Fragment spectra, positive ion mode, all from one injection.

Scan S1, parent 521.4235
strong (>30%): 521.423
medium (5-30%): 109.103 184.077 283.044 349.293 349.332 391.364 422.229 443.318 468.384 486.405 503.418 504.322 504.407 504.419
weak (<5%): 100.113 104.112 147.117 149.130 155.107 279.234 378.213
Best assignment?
By mass alone: 155.107 C9H15O2+, 147.117 C11H15+. Retention time: 176 s.

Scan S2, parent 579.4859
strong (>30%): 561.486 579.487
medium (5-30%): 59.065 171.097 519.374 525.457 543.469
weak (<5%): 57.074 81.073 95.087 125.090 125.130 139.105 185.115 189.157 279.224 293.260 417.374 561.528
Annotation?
Mass differences fit 2 H2O to 543.469, 3 H2O to 525.457. Retention time: 177 s.

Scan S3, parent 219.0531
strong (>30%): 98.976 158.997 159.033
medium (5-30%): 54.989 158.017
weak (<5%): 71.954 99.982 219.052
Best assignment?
Reads as metal adduct ion. Retention time: 178 s.

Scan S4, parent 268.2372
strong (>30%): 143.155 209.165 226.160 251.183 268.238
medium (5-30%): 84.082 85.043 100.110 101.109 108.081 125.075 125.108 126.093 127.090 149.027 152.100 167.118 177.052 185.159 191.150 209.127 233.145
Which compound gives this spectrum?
Mass differences fit C3H9N to 209.165. By mass alone: 143.155 C8H19N2+, 108.081 C7H10N+. Retention time: 179 s.

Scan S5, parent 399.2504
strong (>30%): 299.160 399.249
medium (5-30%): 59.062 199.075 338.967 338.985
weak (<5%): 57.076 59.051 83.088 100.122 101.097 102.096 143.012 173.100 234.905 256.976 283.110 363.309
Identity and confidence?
Tentative composition C18H40O7P+. This scan alone may not settle the call. Retention time: 179 s.

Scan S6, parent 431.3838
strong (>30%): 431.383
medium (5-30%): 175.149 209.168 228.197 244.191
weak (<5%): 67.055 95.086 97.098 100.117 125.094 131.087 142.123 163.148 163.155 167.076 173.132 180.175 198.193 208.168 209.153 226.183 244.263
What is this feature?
By mass alone: 163.155 C6H19N4O+, 163.148 C12H19+, 95.086 C7H11+. Formula candidates: C24H51N2O4+ (51% of fragment height). Retention time: 179 s.

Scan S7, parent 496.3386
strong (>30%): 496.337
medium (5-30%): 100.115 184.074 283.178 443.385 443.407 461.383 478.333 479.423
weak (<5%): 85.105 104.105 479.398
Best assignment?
Ion formula C24H51NO7P+; adduct and structure open. This scan alone may not settle the call. Retention time: 179 s.

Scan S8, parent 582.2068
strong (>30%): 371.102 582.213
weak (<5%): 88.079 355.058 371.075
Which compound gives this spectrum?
Reads as siloxane background ion. This scan alone may not settle the call. Retention time: 180 s.

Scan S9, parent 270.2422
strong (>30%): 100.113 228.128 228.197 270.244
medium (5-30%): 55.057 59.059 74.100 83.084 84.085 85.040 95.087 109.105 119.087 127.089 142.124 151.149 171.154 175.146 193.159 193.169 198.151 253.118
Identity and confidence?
Ion C16H32NO2+, likely [M+H]+ of C16H31NO2; structure open. Retention time: 180 s.

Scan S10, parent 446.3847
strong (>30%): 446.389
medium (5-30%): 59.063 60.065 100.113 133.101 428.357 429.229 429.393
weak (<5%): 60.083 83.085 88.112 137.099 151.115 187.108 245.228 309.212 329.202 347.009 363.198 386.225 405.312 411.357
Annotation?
By mass alone: 133.101 C10H13+, 100.113 C6H14N+, 88.112 C5H14N+, 83.085 C6H11+. Retention time: 181 s.

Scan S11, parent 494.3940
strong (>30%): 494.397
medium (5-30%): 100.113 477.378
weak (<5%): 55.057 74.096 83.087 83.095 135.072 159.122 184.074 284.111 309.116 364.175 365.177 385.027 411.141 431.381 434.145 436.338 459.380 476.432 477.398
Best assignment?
By mass alone: 100.113 C6H14N+, 74.096 C4H12N+. Retention time: 182 s.

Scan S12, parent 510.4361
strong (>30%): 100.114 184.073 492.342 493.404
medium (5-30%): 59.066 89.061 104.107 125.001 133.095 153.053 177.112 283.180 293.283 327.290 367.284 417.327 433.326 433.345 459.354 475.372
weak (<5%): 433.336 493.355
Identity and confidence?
By mass alone: 104.107 C5H14NO+, 89.061 C4H9O2+. Possible markers: 104.107 (choline). Retention time: 182 s.

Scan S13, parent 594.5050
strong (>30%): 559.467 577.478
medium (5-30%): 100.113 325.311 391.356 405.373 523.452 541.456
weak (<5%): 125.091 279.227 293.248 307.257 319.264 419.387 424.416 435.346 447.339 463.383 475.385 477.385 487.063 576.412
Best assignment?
Tentative composition C36H68NO5+. Another ion of the same compound would help confirm this. Retention time: 182 s.

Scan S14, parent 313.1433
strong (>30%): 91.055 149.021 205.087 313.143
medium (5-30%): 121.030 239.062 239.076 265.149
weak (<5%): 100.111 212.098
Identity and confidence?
Ion formula C19H21O4+; adduct and structure open. This scan alone may not settle the call. Retention time: 183 s.
Peak formulas, by exact mass: m/z 313.143 C19H21O4+ (precursor) | m/z 205.087 C12H13O3+ | m/z 91.055 C7H7+

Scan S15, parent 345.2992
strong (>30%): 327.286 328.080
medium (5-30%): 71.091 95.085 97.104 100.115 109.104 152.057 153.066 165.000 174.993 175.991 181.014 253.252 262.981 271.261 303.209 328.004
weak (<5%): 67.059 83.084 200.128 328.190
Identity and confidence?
Ion formula C20H41O4+; adduct and structure open. This scan alone may not settle the call. Retention time: 183 s.

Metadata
Run type: pooled QC
Method: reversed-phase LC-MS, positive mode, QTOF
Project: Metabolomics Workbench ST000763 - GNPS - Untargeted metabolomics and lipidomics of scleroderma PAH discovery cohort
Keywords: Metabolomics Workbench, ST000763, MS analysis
